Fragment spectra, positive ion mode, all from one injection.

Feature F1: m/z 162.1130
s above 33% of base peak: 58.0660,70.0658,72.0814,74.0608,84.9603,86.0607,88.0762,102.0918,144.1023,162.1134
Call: Composition C7H16NO3+; not identified further. RT = 0.3 min.
Annotated peaks: 162.1134: C7H16NO3+ (precursor); 144.1023: C7H14NO2+; 102.0918: C5H12NO+; 88.0762: C4H10NO+; 86.0607: C4H8NO+; 74.0608: C3H8NO+; 72.0814: C4H10N+; 70.0658: C4H8N+; 58.0660: C3H8N+

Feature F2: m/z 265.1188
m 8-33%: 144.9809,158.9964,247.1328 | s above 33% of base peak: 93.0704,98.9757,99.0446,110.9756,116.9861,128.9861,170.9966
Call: Composition C13H17N2O4+; not identified further. A better scan would help confirm this. RT = 0.3 min.
Annotated peaks: 99.0446: C5H7O2+; 93.0704: C7H9+

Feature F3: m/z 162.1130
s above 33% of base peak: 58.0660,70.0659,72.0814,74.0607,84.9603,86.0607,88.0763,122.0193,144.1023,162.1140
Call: Composition C7H16NO3+; not identified further. RT = 0.4 min.
Annotated peaks: 162.1140: C7H16NO3+ (precursor); 144.1023: C7H14NO2+; 88.0763: C4H10NO+; 86.0607: C4H8NO+; 74.0607: C3H8NO+; 72.0814: C4H10N+; 70.0659: C4H8N+; 58.0660: C3H8N+

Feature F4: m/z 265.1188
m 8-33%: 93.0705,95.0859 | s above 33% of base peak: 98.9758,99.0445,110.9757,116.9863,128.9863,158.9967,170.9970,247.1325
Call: Composition C13H17N2O4+; not identified further. A better scan would help confirm this. RT = 0.4 min.
Annotated peaks: 99.0445: C5H7O2+; 95.0859: C7H11+; 93.0705: C7H9+

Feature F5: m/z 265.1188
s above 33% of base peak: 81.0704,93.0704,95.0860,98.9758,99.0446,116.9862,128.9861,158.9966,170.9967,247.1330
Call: Composition C13H17N2O4+; not identified further. A better scan would help confirm this. RT = 0.4 min.
Annotated peaks: 99.0446: C5H7O2+; 95.0860: C7H11+; 93.0704: C7H9+; 81.0704: C6H9+

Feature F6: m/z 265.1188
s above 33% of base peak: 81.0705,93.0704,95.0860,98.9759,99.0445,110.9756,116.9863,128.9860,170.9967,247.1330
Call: Composition C13H17N2O4+; not identified further. A better scan would help confirm this. RT = 0.4 min.
Annotated peaks: 99.0445: C5H7O2+; 95.0860: C7H11+; 93.0704: C7H9+; 81.0705: C6H9+

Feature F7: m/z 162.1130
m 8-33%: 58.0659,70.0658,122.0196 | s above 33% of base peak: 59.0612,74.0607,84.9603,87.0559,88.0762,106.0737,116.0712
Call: Tentative composition C7H16NO3+. RT = 0.4 min

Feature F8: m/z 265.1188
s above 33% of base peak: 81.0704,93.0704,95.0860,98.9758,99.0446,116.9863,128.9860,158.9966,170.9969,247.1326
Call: Composition C13H17N2O4+; not identified further. A better scan would help confirm this. RT = 0.4 min.
Annotated peaks: 99.0446: C5H7O2+; 95.0860: C7H11+; 93.0704: C7H9+; 81.0704: C6H9+

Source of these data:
MS platform: Q Exactive Plus
Study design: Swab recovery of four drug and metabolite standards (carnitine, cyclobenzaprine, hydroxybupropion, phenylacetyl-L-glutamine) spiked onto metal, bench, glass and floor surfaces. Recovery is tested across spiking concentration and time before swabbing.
Run type: blank
Title: Swabbing Project Massive Documents data
Accession: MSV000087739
